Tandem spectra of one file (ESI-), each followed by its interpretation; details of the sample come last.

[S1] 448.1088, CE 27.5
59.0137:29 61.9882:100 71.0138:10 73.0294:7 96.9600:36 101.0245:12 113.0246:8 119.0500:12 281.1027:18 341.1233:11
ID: By mass alone: 119.0500 C8H7O-, 113.0246 C5H5O3-, 101.0245 C4H5O3-, 73.0294 C3H5O2-, 71.0138 C3H3O2-, 59.0137 C2H3O2-. Formula: undetermined. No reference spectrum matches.

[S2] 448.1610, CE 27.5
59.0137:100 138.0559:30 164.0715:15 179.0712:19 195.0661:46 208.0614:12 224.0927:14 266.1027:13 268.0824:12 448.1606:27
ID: By mass alone: 138.0559 C7H8NO2-, 59.0137 C2H3O2-. Formula: undetermined. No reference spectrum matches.

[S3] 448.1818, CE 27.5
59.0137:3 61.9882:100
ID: Ranked ion formulas (unconfirmed): C19H30NO11- (100% of fragment height). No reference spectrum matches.

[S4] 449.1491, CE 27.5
59.0137:4[C2H3O2-] 62.9640:22 78.9589:56[O3P-] 80.9746:31[H2O3P-] 149.0007:13[C4H6O4P-] 205.1590:8 242.9821:5 355.1674:18 385.1777:24 449.1490:100[C19H31O8P2- precursor]
ID: Likely formula C19H32O8P2 ([M-H]-, ion C19H31O8P2-).

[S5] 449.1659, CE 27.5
59.0137:3 71.0137:14[C3H3O2-] 87.0087:11[C3H3O3-] 133.0147:4[C4H5O5-] 133.0505:100[C5H9O4-]
ID: Tentative composition C19H29O12-.

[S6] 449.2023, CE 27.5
59.0137:72[C2H3O2-] 71.0138:15[C3H3O2-] 89.0244:14[C3H5O3-] 99.0452:10[C5H7O2-] 207.1390:10[C13H19O2-] 209.1181:32[C12H17O3-] 225.1493:8[C13H21O3-] 269.1389:100 270.1426:7 449.2019:77[C20H33O11- precursor]
ID: Likely formula C20H34O11 ([M-H]-, ion C20H33O11-).
Ranked candidates for C20H34O11 [M-H]-: 24% CC(CC=CCC(C)C(CC(=O)O)OC1OC(CO)C(O)C(O)C1O)C(O)CC(=O)O | 76% something else

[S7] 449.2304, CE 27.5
61.9882:4 78.9589:51[O3P-] 96.9695:6[H2O4P-] 152.9957:100[C3H6O5P-] 171.0064:4[C3H8O6P-] 449.2308:16[C21H38O8P- precursor]
ID: A weak lead: LPA 18:2;O, C21H39O8P, [M-H]-.

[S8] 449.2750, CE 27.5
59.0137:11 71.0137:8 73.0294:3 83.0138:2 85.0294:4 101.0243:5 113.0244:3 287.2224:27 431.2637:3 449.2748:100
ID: Likely formula C22H42O9 ([M-H]-, ion C22H41O9-).

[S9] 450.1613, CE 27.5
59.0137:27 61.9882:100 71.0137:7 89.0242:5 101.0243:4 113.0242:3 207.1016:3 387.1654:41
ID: By mass alone: 71.0137 C3H3O2-, 59.0137 C2H3O2-. Formula: undetermined. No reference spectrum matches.

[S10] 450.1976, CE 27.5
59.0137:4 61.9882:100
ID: Ranked ion formulas (unconfirmed): C19H32NO11- (93% of fragment height). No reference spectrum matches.

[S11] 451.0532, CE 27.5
96.9600:100[HO4S-] 191.0558:23[C7H11O6-] 353.0875:4[C16H17O9-]
ID: Tentative composition C16H19O13S-.
Ranked candidates for C16H20O13S [M-H]-: 11% O=C(CC(OS(=O)(=O)O)c1ccc(O)c(O)c1)OC1CC(O)(C(=O)O)CC(O)C1O (in silico) | 89% something else

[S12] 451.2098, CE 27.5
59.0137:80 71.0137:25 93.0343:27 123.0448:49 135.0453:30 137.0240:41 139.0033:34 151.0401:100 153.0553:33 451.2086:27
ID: By mass alone: 71.0137 C3H3O2-, 59.0137 C2H3O2-. Formula: undetermined. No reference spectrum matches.

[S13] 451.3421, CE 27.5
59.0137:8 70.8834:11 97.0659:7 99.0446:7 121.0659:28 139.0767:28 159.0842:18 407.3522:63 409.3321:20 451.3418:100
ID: Losses from the precursor: C2H2O to 409.3321, CO2 to 407.3522. By mass alone: 121.0659 C8H9O-, 97.0659 C6H9O-, 59.0137 C2H3O2-. Formula: undetermined. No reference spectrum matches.

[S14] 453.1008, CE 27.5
78.9589:97[O3P-] 108.9018:3 110.8990:29 110.9851:100[CH4O4P-] 453.1048:7[C13H26O15P- precursor]
ID: Likely formula C13H27O15P ([M-H]-, ion C13H26O15P-).

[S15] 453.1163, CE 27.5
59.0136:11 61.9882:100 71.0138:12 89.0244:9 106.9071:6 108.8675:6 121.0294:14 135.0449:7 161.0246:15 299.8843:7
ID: By mass alone: 121.0294 C7H5O2-, 89.0244 C3H5O3-, 71.0138 C3H3O2-, 59.0136 C2H3O2-. Ranked ion formulas (unconfirmed): C22H22N4O3PS- (80% of fragment height); C19H21N2O11- (73% of fragment height). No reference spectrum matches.

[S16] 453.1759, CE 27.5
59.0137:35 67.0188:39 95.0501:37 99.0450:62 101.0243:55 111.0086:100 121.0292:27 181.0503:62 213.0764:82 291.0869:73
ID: By mass alone: 111.0086 C5H3O3-, 101.0243 C4H5O3-, 99.0450 C5H7O2-, 95.0501 C6H7O-, 67.0188 C4H3O-, 59.0137 C2H3O2-. Ranked ion formulas (unconfirmed): C16H30N4O9P- (92% of fragment height). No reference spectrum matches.

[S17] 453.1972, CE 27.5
59.0137:97[C2H3O2-] 71.0137:64[C3H3O2-] 89.0243:100[C3H5O3-] 101.0243:35[C4H5O3-] 113.0243:19[C5H5O3-] 119.0349:22[C4H7O4-] 131.0349:19[C5H7O4-] 149.0453:53[C5H9O5-] 179.0558:22[C6H11O6-] 393.1760:62
ID: Tentatively 3-Hexenylvicianoside, CCC=CCCOC1OC(COC2OCC(O)C(O)C2O)C(O)C(O)C1O or a related isomer (C17H30O10, [M+CH3COO]-). Likely class: Fatty Acyls.

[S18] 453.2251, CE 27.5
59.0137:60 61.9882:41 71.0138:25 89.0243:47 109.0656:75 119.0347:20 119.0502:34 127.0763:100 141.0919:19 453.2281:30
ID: By mass alone: 89.0243 C3H5O3-, 71.0138 C3H3O2-, 59.0137 C2H3O2-. Often a marker: 89.0243 (lactate); isomers are possible. Formula: undetermined. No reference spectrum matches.

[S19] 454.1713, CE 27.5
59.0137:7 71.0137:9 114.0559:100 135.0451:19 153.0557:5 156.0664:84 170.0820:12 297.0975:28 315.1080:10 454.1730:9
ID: By mass alone: 153.0557 C8H9O3-, 114.0559 C5H8NO2-, 71.0137 C3H3O2-, 59.0137 C2H3O2-. Formula: undetermined. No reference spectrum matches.

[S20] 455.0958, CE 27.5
59.0138:100[C2H3O2-] 61.9881:33 71.0138:71[C3H3O2-] 89.0245:79[C3H5O3-] 96.9602:86 99.0089:25[C4H3O3-] 101.0241:56[C4H5O3-] 149.0453:28[C5H9O5-] 395.1544:71 455.0977:44[C17H24ClO12- precursor]
ID: Tentative composition C17H24ClO12-.

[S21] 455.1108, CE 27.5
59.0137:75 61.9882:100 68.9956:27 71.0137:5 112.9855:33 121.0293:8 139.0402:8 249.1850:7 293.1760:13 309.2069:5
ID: By mass alone: 139.0402 C7H7O3-, 71.0137 C3H3O2-, 59.0137 C2H3O2-. Formula: undetermined. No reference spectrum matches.

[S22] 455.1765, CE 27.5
59.0137:74[C2H3O2-] 71.0138:79[C3H3O2-] 75.0087:40[C2H3O3-] 89.0244:100[C3H5O3-] 101.0244:30[C4H5O3-] 101.0607:64[C5H9O2-] 125.0244:37[C6H5O3-] 131.0348:22[C5H7O4-] 149.0455:50[C5H9O5-] 293.0877:88[C11H17O9-]
ID: Likely formula C16H28O11 ([M+CH3COO]-, ion C18H31O13-).

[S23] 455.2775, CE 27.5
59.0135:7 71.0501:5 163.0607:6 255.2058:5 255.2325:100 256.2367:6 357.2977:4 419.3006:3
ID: Tentative composition C22H44ClO7-.

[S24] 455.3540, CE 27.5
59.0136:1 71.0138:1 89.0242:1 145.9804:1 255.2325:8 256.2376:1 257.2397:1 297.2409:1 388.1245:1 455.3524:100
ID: The ion is C30H47O3-.

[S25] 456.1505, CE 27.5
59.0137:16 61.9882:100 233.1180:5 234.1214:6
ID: By mass alone: 59.0137 C2H3O2-. Formula: undetermined. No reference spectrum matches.

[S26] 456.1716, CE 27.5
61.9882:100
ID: Formula: undetermined. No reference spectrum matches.

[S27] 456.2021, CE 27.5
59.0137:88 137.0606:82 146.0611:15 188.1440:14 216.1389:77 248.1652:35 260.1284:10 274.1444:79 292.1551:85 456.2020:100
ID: By mass alone: 146.0611 C9H8NO-, 59.0137 C2H3O2-. Formula: undetermined. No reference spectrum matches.

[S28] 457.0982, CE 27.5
59.0137:5[C2H3O2-] 60.9930:18[CHO3-] 88.9879:100[C2HO4-] 93.0344:7[C6H5O-] 119.0500:5[C8H7O-] 134.0376:8 163.0404:7[C9H7O3-] 173.0451:49[C7H9O5-] 193.0505:9[C10H9O4-] 367.1029:12
ID: Tentative composition C19H21O13-.

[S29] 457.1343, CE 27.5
59.0137:42[C2H3O2-] 71.0137:21[C3H3O2-] 89.0243:33[C3H5O3-] 101.0243:18[C4H5O3-] 135.0451:40[C8H7O2-] 161.0242:44[C9H5O3-] 179.0347:34[C9H7O4-] 221.0453:16[C11H9O5-] 295.1029:100 457.1342:98[C20H25O12- precursor]
ID: The ion is C20H25O12-.

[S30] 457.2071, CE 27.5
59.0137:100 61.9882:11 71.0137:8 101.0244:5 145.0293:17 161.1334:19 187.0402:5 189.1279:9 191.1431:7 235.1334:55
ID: By mass alone: 101.0244 C4H5O3-, 71.0137 C3H3O2-, 59.0137 C2H3O2-. Formula: undetermined. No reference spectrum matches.

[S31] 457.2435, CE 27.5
59.0137:100[C2H3O2-] 61.9883:45 71.0138:6[C3H3O2-] 101.0242:4 113.0246:3
ID: Tentative composition C23H37O9-.

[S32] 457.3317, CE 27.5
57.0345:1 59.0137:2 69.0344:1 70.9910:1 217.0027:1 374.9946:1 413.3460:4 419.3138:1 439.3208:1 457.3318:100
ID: Losses from the precursor: H2O to 439.3208. By mass alone: 69.0344 C4H5O-, 59.0137 C2H3O2-, 57.0345 C3H5O-. Formula: undetermined. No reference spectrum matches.

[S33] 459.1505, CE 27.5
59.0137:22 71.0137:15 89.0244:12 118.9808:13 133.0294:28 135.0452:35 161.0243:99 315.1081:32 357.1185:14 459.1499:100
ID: Losses from the precursor: C12H20O10 to 135.0452. By mass alone: 89.0244 C3H5O3-, 71.0137 C3H3O2-, 59.0137 C2H3O2-. Formula: undetermined. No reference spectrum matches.

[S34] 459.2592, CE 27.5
59.0137:100[C2H3O2-] 71.0137:10[C3H3O2-] 85.0293:3 89.0243:7[C3H5O3-] 101.0243:7[C4H5O3-] 113.0244:6[C5H5O3-] 161.0453:7[C6H9O5-]
ID: Likely formula C23H40O9 ([M-H]-, ion C23H39O9-).

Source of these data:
Source given for the study: Osmanthus fragrans
Acquired on: Q Exactive
Project: Reference metabolome of Osmanthus fragrans, several tissues, redundant spectra removed
